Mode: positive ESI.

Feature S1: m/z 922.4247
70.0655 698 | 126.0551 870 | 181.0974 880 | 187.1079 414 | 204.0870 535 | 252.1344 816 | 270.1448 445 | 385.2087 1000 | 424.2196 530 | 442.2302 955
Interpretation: Small ions: 126.0551 C6H8NO2+, 70.0655 C4H8N+. No confident formula. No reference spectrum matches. It comes off at 4.3 min.

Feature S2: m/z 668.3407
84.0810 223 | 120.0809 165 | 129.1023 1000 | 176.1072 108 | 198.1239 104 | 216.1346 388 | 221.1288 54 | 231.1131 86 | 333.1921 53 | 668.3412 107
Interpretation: Small ions: 129.1023 C6H13N2O+, 120.0809 C8H10N+, 84.0810 C5H10N+. No confident formula. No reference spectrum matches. It comes off at 10.4 min.

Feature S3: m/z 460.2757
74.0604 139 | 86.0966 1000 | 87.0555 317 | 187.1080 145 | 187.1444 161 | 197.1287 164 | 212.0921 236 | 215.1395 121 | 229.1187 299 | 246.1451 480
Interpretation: Best ion formula, uncertain: C20H38N5O7+. Estimated probability 0.85. It comes off at 8.6 min.
Fragment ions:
74.0604 C3H8NO+
86.0966 C5H12N+
87.0555 C3H7N2O+
187.1080 C8H15N2O3+
187.1444 C9H19N2O2+
197.1287 C10H17N2O2+
212.0921 C10H14NO4+
215.1395 C10H19N2O3+
229.1187 C10H17N2O4+
246.1451 C10H20N3O4+

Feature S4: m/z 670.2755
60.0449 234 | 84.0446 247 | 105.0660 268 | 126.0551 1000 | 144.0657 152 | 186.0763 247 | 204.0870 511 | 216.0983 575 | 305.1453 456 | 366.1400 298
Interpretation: Small ions: 144.0657 C6H10NO3+, 126.0551 C6H8NO2+, 105.0660 C3H9N2O2+, 84.0446 C4H6NO+, 60.0449 C2H6NO+. No confident formula. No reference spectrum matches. It comes off at 0.9 min.

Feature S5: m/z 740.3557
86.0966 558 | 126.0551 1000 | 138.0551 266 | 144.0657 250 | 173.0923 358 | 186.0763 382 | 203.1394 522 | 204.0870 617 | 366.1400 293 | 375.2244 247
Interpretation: Small ions: 173.0923 C7H13N2O3+, 144.0657 C6H10NO3+, 138.0551 C7H8NO2+, 126.0551 C6H8NO2+, 86.0966 C5H12N+. Tentative formulas, best first: C30H54N5O16+ (100% of fragment height). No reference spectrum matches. It comes off at 1.8 min.

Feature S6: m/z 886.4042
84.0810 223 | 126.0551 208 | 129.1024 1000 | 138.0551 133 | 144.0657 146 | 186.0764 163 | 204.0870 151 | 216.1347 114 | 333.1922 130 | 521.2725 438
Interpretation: Small ions: 144.0657 C6H10NO3+, 138.0551 C7H8NO2+, 129.1024 C6H13N2O+, 126.0551 C6H8NO2+, 84.0810 C5H10N+. No confident formula. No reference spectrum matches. It comes off at 3.9 min.

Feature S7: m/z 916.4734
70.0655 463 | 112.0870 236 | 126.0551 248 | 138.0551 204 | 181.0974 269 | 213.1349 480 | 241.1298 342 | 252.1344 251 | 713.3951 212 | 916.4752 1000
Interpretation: Losses from the precursor: C8H13NO5 to 713.3951. Small ions: 138.0551 C7H8NO2+, 126.0551 C6H8NO2+, 112.0870 C5H10N3+, 70.0655 C4H8N+. No confident formula. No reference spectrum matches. It comes off at 3.6 min.

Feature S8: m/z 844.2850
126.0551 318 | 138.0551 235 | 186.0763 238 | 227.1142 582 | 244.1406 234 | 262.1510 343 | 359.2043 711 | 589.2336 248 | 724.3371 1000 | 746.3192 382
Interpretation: Small ions: 138.0551 C7H8NO2+, 126.0551 C6H8NO2+. No confident formula. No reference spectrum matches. It comes off at 0.9 min.

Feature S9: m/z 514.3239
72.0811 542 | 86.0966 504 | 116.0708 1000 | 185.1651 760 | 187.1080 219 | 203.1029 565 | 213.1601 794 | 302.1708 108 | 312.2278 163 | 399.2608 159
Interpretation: Best ion formula, uncertain: C24H44N5O7+. Estimated probability 0.74. It comes off at 11.3 min.
Fragment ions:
72.0811 C4H10N+
86.0966 C5H12N+
116.0708 C5H10NO2+
185.1651 C10H21N2O+
187.1080 C8H15N2O3+
203.1029 C8H15N2O4+
213.1601 C11H21N2O2+
302.1708 C13H24N3O5+
312.2278 C16H30N3O3+
399.2608 C19H35N4O5+ loss of C5H9NO2

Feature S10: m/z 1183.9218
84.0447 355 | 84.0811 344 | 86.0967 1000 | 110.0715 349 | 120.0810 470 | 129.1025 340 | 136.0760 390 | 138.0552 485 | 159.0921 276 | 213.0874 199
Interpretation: Small ions: 159.0921 C10H11N2+, 138.0552 C7H8NO2+, 136.0760 C8H10NO+, 129.1025 C6H13N2O+, 120.0810 C8H10N+, 110.0715 C5H8N3+, 86.0967 C5H12N+, 84.0811 C5H10N+, 84.0447 C4H6NO+. No confident formula. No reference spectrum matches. It comes off at 52.2 min.

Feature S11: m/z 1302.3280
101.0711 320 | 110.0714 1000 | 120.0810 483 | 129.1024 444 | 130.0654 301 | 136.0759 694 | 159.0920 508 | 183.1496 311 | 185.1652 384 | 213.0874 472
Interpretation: Small ions: 159.0920 C10H11N2+, 136.0759 C8H10NO+, 130.0654 C9H8N+, 129.1024 C6H13N2O+, 120.0810 C8H10N+, 110.0714 C5H8N3+, 101.0711 C4H9N2O+. No confident formula. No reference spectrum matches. It comes off at 52.2 min.

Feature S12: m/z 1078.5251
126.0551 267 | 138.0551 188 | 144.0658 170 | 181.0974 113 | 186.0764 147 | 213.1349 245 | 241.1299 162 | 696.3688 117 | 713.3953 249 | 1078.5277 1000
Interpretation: Small ions: 144.0658 C6H10NO3+, 138.0551 C7H8NO2+, 126.0551 C6H8NO2+. No confident formula. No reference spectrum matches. It comes off at 3.6 min.

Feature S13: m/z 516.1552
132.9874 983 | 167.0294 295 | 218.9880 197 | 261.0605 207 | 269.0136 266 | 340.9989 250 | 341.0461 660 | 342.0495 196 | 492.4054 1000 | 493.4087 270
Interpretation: No confident formula. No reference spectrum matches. It comes off at 1.3 min.

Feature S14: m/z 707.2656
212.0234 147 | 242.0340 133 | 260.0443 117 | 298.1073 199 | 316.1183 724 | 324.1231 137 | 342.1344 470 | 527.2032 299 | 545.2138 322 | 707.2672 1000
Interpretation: Best ion formula, uncertain: C33H43N2O15+. Estimated probability 0.54. It comes off at 2.2 min.
Fragment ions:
298.1073 C17H16NO4+
316.1183 C17H18NO5+
324.1231 C19H18NO4+
342.1344 C19H20NO5+
527.2032 C27H31N2O9+ loss of C6H12O6
545.2138 C27H33N2O10+ loss of C6H10O5
707.2672 C33H43N2O15+ (precursor)

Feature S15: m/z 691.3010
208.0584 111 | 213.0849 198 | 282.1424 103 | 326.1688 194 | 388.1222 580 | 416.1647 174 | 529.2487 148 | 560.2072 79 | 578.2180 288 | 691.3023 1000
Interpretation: Losses from the precursor: C6H10O5 to 529.2487. Tentative formulas, best first: C41H43N2O8+ (96% of fragment height). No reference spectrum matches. It comes off at 2.2 min.

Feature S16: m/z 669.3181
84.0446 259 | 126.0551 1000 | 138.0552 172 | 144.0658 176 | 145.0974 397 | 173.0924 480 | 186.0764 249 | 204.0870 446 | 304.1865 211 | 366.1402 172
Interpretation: Small ions: 173.0924 C7H13N2O3+, 145.0974 C6H13N2O2+, 144.0658 C6H10NO3+, 138.0552 C7H8NO2+, 126.0551 C6H8NO2+, 84.0446 C4H6NO+. Tentative formulas, best first: C27H49N4O15+ (98% of fragment height). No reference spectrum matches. It comes off at 2.2 min.

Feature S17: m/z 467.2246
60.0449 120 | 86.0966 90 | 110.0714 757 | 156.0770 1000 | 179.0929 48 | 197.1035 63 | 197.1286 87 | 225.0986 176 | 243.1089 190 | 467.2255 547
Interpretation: Tentative formulas, best first: C20H31N6O7+ (95% of fragment height). If right, neutral C20H30N6O7, [M+H]+. If C20H31N6O7+: main product ions: 243.1089 C9H15N4O4+, 225.0986 C9H13N4O3+, 197.1286 C10H17N2O2+, 197.1035 C8H13N4O2+, 179.0929 C8H11N4O+, 156.0770 C6H10N3O2+, 110.0714 C5H8N3+, 86.0966 C5H12N+, 60.0449 C2H6NO+. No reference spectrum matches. It comes off at 2.9 min.

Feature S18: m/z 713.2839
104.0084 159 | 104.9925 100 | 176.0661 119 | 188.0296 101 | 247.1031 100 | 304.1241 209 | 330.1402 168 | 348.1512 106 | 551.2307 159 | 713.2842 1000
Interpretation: Losses from the precursor: C6H10O5 to 551.2307. No confident formula. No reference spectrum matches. It comes off at 2.2 min.

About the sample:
Organism or sample type: Micrurus nigrocinctus
Instrument: Q Exactive
Preparation in this study: Venom analysed by top-down LC-MS/MS on a Q Exactive, either native or after disulfide reduction.
Run details: material: venom; treatment: native (no reduction)
Data set: Micrurus Top-down Venom Proteomics
MassIVE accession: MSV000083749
